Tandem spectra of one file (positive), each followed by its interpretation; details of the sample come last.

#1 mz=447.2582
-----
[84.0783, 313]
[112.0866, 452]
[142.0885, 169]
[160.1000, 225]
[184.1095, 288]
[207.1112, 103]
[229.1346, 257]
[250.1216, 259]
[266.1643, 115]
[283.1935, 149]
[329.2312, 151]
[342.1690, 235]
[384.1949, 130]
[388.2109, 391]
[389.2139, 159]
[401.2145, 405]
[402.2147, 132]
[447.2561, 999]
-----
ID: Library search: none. No confident formula. Mass differences fit C2H6O to 401.2145. Fragments with one fitting formula: 142.0885 C7H12NO2+. Retention 161 s.

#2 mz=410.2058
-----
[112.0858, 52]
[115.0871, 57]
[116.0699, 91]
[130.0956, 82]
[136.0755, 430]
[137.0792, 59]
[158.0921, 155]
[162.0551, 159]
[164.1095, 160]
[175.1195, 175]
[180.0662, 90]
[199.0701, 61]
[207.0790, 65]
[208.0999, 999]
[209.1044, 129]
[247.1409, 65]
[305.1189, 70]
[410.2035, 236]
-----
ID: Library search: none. No confident formula. Fragments with one fitting formula: 116.0699 C5H10NO2+, 115.0871 C5H11N2O+. Retention 156 s.

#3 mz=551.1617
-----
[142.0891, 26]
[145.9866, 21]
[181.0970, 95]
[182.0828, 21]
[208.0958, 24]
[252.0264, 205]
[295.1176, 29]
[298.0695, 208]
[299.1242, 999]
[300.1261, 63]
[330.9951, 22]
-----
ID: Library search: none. Formula candidates: C23H27N4O12+ 0.10. Retention 186 s.

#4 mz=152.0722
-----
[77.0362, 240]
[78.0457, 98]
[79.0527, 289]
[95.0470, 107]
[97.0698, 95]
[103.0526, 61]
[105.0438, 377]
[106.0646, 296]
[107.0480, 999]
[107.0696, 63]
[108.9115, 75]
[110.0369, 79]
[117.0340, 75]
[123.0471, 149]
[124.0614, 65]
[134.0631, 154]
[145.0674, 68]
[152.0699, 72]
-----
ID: Composition C8H10NO2+; not identified further. This scan alone may not settle the call. Retention 172 s.

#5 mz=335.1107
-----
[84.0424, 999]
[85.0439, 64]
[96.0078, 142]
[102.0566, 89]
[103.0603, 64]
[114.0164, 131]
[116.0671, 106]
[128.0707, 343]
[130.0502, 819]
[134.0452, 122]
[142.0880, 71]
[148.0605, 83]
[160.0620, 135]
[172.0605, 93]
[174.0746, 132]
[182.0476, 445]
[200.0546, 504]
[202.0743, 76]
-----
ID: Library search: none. No confident formula. Fragments with one fitting formula: 102.0566 C4H8NO2+. Retention 149 s.

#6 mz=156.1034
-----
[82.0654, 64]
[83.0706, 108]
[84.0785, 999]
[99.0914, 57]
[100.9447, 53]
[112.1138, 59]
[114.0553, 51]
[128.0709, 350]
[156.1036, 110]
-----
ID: Likely formula C8H13NO2 ([M+H]+, ion C8H14NO2+). Much of the strong signal is not assigned to this ion. Retention 203 s.

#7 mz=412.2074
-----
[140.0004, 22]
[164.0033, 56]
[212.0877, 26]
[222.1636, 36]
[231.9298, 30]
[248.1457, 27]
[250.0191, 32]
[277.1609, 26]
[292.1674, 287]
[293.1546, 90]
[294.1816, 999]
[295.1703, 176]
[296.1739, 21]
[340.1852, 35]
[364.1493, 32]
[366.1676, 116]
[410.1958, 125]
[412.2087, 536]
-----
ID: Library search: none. Formula candidates: C19H30N3O7+ 0.10. Mass differences fit C2H6O to 366.1676. Retention 199 s.

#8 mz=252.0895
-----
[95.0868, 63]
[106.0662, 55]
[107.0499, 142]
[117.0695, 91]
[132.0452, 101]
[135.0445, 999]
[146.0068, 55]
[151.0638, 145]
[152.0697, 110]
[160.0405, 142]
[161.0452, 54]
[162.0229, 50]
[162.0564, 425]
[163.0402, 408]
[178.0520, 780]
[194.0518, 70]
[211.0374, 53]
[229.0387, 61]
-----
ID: Likely calcium adduct ion: CaC8H20O6+. Retention 171 s.

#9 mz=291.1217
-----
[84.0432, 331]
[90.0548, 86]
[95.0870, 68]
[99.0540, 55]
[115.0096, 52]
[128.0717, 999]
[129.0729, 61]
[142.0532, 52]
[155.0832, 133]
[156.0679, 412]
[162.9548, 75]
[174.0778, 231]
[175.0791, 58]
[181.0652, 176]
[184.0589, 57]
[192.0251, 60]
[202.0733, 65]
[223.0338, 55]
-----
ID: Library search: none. No confident formula. Fragments with one fitting formula: 95.0870 C7H11+, 90.0548 C3H8NO2+. Retention 157 s.

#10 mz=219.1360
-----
[78.9834, 72]
[84.0797, 999] C5H10N+
[84.9579, 148]
[85.0806, 89]
[102.9671, 67]
[112.1089, 70]
[112.9556, 81]
[128.0712, 86] C6H10NO2+ (loss of C3H9NO2)
[129.1006, 72]
[135.0417, 70] C3H7N2O4+ (loss of C6H12)
[137.0596, 81] C8H9O2+ (loss of CH10N2O2)
[142.9382, 86]
[152.9987, 126]
[157.0473, 83]
[166.9796, 78]
[173.9042, 86]
[176.0832, 89]
[176.9798, 86]
-----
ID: Likely formula C9H18N2O4 ([M+H]+, ion C9H19N2O4+). This scan alone may not settle the call. Retention 93 s.

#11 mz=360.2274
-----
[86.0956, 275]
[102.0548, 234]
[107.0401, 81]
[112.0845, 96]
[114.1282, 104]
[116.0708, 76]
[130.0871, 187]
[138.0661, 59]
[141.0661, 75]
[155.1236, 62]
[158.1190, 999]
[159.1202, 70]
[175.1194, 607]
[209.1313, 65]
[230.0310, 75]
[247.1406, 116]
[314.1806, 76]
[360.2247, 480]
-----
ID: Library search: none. No confident formula. Fragments with one fitting formula: 116.0708 C5H10NO2+, 114.1282 C7H16N+, 102.0548 C4H8NO2+, 86.0956 C5H12N+. Often a marker: 86.0956 (leucine or isoleucine immonium); isomers are possible. Retention 165 s.

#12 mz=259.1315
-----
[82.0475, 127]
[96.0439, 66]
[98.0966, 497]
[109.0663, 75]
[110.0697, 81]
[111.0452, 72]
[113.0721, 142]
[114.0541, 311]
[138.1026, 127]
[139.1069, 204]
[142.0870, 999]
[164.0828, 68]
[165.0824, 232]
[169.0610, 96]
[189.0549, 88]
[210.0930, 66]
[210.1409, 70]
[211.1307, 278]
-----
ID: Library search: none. No confident formula. Mass differences fit CH4S to 211.1307, C6H10O4 to 113.0721. Fragments with one fitting formula: 113.0721 C5H9N2O+, 98.0966 C6H12N+. Retention 188 s.

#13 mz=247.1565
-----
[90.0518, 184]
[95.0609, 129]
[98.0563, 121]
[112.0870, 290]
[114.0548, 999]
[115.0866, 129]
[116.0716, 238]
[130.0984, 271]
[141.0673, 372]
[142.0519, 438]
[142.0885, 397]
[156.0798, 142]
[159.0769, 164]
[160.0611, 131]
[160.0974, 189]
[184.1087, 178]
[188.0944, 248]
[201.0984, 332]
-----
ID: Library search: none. No confident formula. Fragments with one fitting formula: 115.0866 C5H11N2O+. Retention 132 s.

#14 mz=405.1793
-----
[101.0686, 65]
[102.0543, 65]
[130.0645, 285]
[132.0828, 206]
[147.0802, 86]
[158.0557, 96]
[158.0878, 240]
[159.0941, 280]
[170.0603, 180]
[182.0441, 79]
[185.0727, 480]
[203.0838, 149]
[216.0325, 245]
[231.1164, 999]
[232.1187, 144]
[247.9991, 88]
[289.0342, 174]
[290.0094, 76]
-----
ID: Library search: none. No confident formula. Fragments with one fitting formula: 102.0543 C4H8NO2+. Retention 197 s.

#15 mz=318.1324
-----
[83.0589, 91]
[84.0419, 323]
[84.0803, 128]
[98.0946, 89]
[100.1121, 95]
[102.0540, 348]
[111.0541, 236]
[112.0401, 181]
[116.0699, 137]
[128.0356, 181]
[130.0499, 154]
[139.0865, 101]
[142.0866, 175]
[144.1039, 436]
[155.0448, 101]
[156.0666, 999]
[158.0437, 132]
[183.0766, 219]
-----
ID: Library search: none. No confident formula. Fragments with one fitting formula: 116.0699 C5H10NO2+, 102.0540 C4H8NO2+, 100.1121 C6H14N+, 84.0803 C5H10N+. Retention 173 s.

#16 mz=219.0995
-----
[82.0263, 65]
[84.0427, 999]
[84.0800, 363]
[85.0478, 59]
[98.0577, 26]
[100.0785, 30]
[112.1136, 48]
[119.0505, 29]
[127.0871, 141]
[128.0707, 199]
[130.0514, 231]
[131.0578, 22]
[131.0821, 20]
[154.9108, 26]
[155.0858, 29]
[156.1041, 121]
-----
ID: Likely formula C8H14N2O5 ([M+H]+, ion C8H15N2O5+). Retention 141 s.

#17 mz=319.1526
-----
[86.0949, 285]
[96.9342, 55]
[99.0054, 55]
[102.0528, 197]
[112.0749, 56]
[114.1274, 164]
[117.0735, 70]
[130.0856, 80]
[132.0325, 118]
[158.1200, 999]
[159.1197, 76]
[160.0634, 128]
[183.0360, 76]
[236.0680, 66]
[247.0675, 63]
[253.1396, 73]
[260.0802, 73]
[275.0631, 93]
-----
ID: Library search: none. No confident formula. Fragments with one fitting formula: 158.1200 C8H16NO2+, 114.1274 C7H16N+. Retention 191 s.

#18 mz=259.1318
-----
[75.0422, 47]
[84.0411, 116]
[84.0786, 89]
[98.0946, 188]
[100.0752, 65] C5H10NO+
[114.0546, 155] C5H8NO2+
[127.0913, 97]
[129.0822, 47]
[139.0875, 280] C7H11N2O+
[140.0905, 43]
[142.0876, 999] C7H12NO2+
[143.0988, 68]
[145.9960, 43]
[156.1037, 88] C8H14NO2+
[161.0910, 66]
[167.0841, 180] C8H11N2O2+ (loss of C3H8O3)
[195.0326, 43]
[210.9616, 47]
-----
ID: Likely formula C11H18N2O5 ([M+H]+, ion C11H19N2O5+). This scan alone may not settle the call. Retention 168 s.

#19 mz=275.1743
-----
[98.0591, 108]
[98.0957, 237] C6H12N+
[112.0894, 197]
[114.0555, 424] C5H8NO2+
[115.0863, 108] C5H11N2O+
[116.0697, 185]
[130.0999, 187]
[142.0509, 187] C6H8NO3+
[142.0879, 999] C7H12NO2+
[143.0894, 123]
[160.0615, 141] C6H10NO4+
[160.0968, 228] C7H14NO3+
[170.0823, 211] C8H12NO3+
[175.1206, 192] C6H15N4O2+
[201.1015, 267]
[216.1260, 182] C10H18NO4+ (loss of CH5N3)
[229.1276, 145]
[275.1744, 380] C11H23N4O4+ precursor
-----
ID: Best ion formula, uncertain: C11H23N4O4+. Retention 161 s.

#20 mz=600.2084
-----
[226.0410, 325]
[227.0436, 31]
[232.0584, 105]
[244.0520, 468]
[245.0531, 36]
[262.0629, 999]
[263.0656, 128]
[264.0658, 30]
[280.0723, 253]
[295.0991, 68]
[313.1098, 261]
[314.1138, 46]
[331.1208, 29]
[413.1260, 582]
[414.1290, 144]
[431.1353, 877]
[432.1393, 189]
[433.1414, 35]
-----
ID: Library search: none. Formula candidates: C30H34NO12+ 0.17. Retention 178 s.

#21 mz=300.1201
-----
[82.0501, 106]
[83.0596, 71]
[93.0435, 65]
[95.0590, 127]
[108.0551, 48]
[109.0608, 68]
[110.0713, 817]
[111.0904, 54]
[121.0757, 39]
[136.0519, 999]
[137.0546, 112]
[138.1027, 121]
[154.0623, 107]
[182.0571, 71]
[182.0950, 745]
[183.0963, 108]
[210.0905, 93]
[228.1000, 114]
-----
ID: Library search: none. Formula candidates: C12H18N3O6+ 0.18. Mass differences fit C6H10O4 to 154.0623. Retention 169 s.

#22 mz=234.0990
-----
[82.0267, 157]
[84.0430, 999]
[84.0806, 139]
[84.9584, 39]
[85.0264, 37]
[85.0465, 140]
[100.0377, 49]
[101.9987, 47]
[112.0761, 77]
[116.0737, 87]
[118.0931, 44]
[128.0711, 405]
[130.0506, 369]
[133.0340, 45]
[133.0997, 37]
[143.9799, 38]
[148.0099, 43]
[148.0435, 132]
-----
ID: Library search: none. No confident formula. Fragments with one fitting formula: 84.0806 C5H10N+. Retention 175 s.

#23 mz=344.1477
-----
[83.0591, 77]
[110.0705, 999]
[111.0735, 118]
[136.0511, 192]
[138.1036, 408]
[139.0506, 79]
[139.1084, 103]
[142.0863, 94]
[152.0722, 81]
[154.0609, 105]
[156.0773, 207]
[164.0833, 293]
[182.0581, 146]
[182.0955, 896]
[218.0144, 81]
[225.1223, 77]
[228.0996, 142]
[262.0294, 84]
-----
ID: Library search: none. No confident formula. Mass differences fit C6H10O5 to 182.0955, C6H12O6 to 164.0833. Retention 172 s.

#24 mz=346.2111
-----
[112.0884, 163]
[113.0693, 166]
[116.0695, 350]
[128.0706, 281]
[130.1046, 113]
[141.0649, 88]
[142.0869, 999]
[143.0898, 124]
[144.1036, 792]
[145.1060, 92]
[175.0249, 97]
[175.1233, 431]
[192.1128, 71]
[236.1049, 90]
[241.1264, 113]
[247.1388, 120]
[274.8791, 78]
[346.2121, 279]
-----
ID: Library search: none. No confident formula. Fragments with one fitting formula: 116.0695 C5H10NO2+. Retention 157 s.

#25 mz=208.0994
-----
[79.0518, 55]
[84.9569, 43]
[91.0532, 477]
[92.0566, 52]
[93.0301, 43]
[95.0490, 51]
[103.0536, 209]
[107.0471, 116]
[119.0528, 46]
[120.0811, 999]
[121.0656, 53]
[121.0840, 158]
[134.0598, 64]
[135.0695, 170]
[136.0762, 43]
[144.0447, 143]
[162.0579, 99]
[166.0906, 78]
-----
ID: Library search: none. Formula candidates: C11H14NO3+ 0.36; C8H18NO3S+ 0.20. Retention 182 s.

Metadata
Acquired on: maXis
Study design: Synthetic mixtures of conjugated bile acids were made by coupling bile acids with amino acids and analysed by LC-MS/MS to build reference spectra. These standards support reverse metabolomics searches of public data. There are no biological groups to compare.
Sample: material: synthetic conjugated bile acid mixture (bile acids CA, CDCA, DCA, HDCA, UDCA, muricholic acids with amino acids); run type: standard; method: maXis Q-ToF LC-MS/MS
Project: Synthetic Conjugated Bile Acid Mixtures qtof
MassIVE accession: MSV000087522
